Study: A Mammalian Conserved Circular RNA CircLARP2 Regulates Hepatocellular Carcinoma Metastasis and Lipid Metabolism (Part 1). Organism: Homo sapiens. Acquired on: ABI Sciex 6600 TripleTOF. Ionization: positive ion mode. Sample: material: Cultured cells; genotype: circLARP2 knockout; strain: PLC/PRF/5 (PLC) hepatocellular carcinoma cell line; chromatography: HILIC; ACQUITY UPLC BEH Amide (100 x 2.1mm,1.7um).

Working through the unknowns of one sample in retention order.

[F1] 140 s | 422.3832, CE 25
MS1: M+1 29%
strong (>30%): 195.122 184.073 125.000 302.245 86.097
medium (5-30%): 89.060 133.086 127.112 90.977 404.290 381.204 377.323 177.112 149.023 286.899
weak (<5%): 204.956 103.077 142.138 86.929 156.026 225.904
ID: By mass alone: 133.086 C6H13O3+, 127.112 C8H15O+, 89.060 C4H9O2+, 86.097 C5H12N+. No formula scored well. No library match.

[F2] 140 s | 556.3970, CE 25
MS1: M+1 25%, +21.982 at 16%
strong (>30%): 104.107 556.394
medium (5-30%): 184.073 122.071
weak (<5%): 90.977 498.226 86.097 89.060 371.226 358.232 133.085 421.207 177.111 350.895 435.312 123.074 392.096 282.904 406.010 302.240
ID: By mass alone: 122.071 C6H8N3+, 104.107 C5H14NO+. No formula scored well. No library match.

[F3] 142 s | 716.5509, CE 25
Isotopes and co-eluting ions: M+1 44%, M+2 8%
strong (>30%): 133.086 [C6H13O3+] 89.060 [C4H9O2+] 177.112 [C8H17O4+]
medium (5-30%): 503.305 [C22H47O12+] 87.044 [C4H7O2+] 716.551 [C36H78NO12+ precursor] 221.138 [C10H21O5+] 131.070 [C6H11O3+]
weak (<5%): 184.073 175.096 283.175 214.198 459.277 327.200 415.251 301.806 130.087 214.218 117.091 219.124 309.190 251.772 371.229
ID: C36H78NO12+; most likely C36H74O12 as [M+NH4]+. No structure assigned. Class: Organooxygen compounds. (p = 0.77).
Chance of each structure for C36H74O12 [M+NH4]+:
CCCCCCCCCCCCCCOCCOCCOCCOCCOCCOCCOCCOCCOCCOCCOCCO 46%
other 54%

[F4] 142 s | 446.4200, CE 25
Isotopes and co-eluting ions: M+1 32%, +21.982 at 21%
strong (>30%): 446.419 [C26H56NO4+ precursor]
medium (5-30%): 384.383 [C24H50NO2+ loss of C2H6O2] 340.357 [C22H46NO+ loss of C4H10O3]
weak (<5%): 292.299 182.082 428.410 [C26H54NO3+ loss of H2O] 136.075 214.129
ID: Best ion formula, uncertain: C26H56NO4+. (p = 0.79).
Chance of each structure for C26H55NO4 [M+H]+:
CCCCCCCCCCCCCCCCCCN(CCOCCO)CCOCCO 48%
other 52%

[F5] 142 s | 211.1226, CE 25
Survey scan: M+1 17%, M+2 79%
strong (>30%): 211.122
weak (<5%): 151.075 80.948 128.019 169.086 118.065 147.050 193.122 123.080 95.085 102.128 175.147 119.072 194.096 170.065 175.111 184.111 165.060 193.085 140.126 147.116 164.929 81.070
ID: Best ion formula, uncertain: C14H15N2+.

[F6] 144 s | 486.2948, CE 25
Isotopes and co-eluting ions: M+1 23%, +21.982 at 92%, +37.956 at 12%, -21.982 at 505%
strong (>30%): 443.252 [C21H41NaO6P+ loss of C2H5N]
medium (5-30%): 486.295 [C23H46NNaO6P+ precursor] 176.992 [C3H7NaO5P+] 350.892 425.242 [C21H39NaO5P+ loss of C2H7NO] 90.977 220.934 133.101 [C10H13+]
weak (<5%): 145.998 [C2H6NNaO3P+] 288.922 134.104 195.003 282.904 363.286 319.128 418.876 300.916 120.966
ID: Tentatively the lipid LPE O-18:2 (C23H46NO6P, [M+Na]+). (p = 0.57)

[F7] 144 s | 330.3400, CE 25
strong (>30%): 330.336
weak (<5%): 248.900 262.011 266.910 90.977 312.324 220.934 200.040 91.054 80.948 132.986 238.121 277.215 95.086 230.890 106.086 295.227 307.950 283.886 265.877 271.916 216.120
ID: By mass alone: 106.086 C4H12NO2+, 95.086 C7H11+, 91.054 C7H7+. No formula scored well. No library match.

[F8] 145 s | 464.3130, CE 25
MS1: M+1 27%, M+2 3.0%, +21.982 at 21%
strong (>30%): 292.299 310.310 [C20H40NO+ loss of C3H7O5P] 464.312 [C23H47NO6P+ precursor] 446.302 [C23H45NO5P+ loss of H2O]
medium (5-30%): 390.276 [C20H41NO4P+ loss of C3H6O2]
weak (<5%): 155.010 173.021 95.086 142.026 81.070 109.101 97.101 83.085 381.801 98.984 90.977 135.116 84.081
ID: C23H47NO6P+; most likely C23H46NO6P as [M+H]+. No structure assigned. Class: Glycerophospholipids. (p = 0.96).
Chance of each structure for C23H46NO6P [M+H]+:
CCCCCC=CCC=CCCCCCCCCNCCOP(=O)(O)OCC(O)CO (in silico) 13%
other 87%

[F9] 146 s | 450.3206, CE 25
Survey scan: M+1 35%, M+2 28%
strong (>30%): 149.023 [C8H5O3+] 127.112 [C8H15O+] 167.033 [C8H7O4+]
medium (5-30%): 90.977 80.948 279.158 [C16H23O4+ loss of C10H21NO] 314.846 109.101 [C8H13+] 142.099 367.297 321.673 142.062
ID: C26H44NO5+; most likely C26H40O5 as [M+NH4]+. No structure assigned. (p = 0.76)

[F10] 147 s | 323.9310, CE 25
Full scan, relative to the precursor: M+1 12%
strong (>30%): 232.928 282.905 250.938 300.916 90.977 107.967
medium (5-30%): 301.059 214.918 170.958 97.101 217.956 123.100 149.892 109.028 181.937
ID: Reads as inorganic or metal-containing ion. (p = 0.80)

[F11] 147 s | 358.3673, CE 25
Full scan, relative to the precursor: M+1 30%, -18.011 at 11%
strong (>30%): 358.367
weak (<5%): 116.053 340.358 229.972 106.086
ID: Best ion formula, uncertain: C22H48NO2+. A better scan would help confirm this.

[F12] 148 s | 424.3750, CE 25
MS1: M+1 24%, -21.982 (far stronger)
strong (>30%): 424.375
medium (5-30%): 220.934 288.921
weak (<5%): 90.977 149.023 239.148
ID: The ion is C24H51NNaO3+. Another ion of the same compound would help confirm this.

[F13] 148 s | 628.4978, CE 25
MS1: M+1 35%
strong (>30%): 133.086 [C6H13O3+] 89.060 [C4H9O2+] 415.253 [C18H39O10+] 177.112 [C8H17O4+]
medium (5-30%): 221.138 [C10H21O5+] 628.497 [C32H70NO10+ precursor]
weak (<5%): 371.226 327.201 [C14H31O8+] 87.045 [C4H7O2+] 283.175 [C12H27O7+] 131.070 239.148 175.097 288.922 184.073 411.346 309.191 195.123 107.071 439.378 117.091 149.117 397.243
ID: C32H70NO10+; most likely C32H66O10 as [M+NH4]+. No structure assigned. Class: Organooxygen compounds. (p = 0.77).
Chance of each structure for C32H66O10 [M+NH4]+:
CCCCCCCCCCCCCCOCCOCCOCCOCCOCCOCCOCCOCCOCCO 29%
CCCCCCCCCCCCC(C)OCCOCCOCCOCCOCCOCCOCCOCCOCCO (in silico) 4%
other 67%

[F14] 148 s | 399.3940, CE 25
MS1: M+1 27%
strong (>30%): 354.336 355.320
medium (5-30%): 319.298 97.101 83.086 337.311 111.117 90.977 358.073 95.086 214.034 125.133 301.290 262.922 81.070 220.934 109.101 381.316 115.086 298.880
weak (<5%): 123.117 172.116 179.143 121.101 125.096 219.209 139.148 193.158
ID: By mass alone: 125.133 C9H17+, 115.086 C5H11N2O+, 111.117 C8H15+, 109.101 C8H13+, 97.101 C7H13+, 95.086 C7H11+, 83.086 C6H11+, 81.070 C6H9+. No formula scored well. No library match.

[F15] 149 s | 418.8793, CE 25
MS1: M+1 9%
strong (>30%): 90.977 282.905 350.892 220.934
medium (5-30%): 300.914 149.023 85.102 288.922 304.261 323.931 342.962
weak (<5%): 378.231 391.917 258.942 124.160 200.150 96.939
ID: Reads as inorganic or metal-containing ion. (p = 0.80)

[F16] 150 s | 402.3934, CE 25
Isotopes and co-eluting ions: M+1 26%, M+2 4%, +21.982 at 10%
strong (>30%): 402.393 [C24H52NO3+ precursor]
medium (5-30%): 340.357 [C22H46NO+ loss of C2H6O2]
weak (<5%): 384.382
ID: C24H52NO3+; most likely C24H51NO3 as [M+H]+. No structure assigned. (p = 0.95).
Chance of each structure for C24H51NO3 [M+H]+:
2-[2-(2-hydroxyethoxy)ethyl-octadecylamino]ethanol, CCCCCCCCCCCCCCCCCCN(CCO)CCOCCO 49%
other 51%

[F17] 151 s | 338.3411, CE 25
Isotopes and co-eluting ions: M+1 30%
strong (>30%): 338.341 [C22H44NO+ precursor]
medium (5-30%): 321.314 303.304 [C22H39+ loss of H2O + NH3] 97.101 [C7H13+] 83.086 [C6H11+] 95.086 [C7H11+] 111.117 [C8H15+] 135.117 [C10H15+] 109.101 [C8H13+] 81.070 [C6H9+] 149.132 [C11H17+ loss of C11H27NO] 114.091 [C6H12NO+] 121.101 [C9H13+]
weak (<5%): 111.080 [C7H11O+] 125.095 [C8H13O+] 128.107 [C7H14NO+] 85.102 [C6H13+] 163.148 [C12H19+ loss of C10H25NO] 123.117 [C9H15+] 100.076 [C5H10NO+] 142.122 [C8H16NO+ loss of C14H28] 125.133 [C9H17+] 139.111 [C9H15O+ loss of C13H29N] 97.065 [C6H9O+] 156.138 [C9H18NO+ loss of C13H26] 107.086 [C8H11+] 177.163 [C13H21+ loss of C9H23NO] 137.132 [C10H17+]
ID: The ion is C22H44NO+. (p = 1.00)

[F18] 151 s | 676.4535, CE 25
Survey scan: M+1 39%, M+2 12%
strong (>30%): 184.073 [C5H15NO4P+]
medium (5-30%): 676.454 [C35H67NO9P+ precursor]
weak (<5%): 86.097
ID: C35H67NO9P+; most likely C35H66NO9P as [M+H]+. No structure assigned. Class: Glycerophospholipids. (p = 0.87)

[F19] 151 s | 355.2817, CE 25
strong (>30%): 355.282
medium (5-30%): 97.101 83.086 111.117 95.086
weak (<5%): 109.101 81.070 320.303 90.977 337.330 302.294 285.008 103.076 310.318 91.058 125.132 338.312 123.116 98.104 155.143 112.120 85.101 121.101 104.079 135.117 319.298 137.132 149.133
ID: By mass alone: 155.143 C10H19O+, 149.133 C11H17+, 137.132 C10H17+, 135.117 C10H15+, 125.132 C9H17+, 123.116 C9H15+, 121.101 C9H13+, 111.117 C8H15+, 109.101 C8H13+, 103.076 C5H11O2+, 97.101 C7H13+, 95.086 C7H11+, 85.101 C6H13+, 83.086 C6H11+, 81.070 C6H9+. No formula scored well. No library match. The spectrum may be mixed.
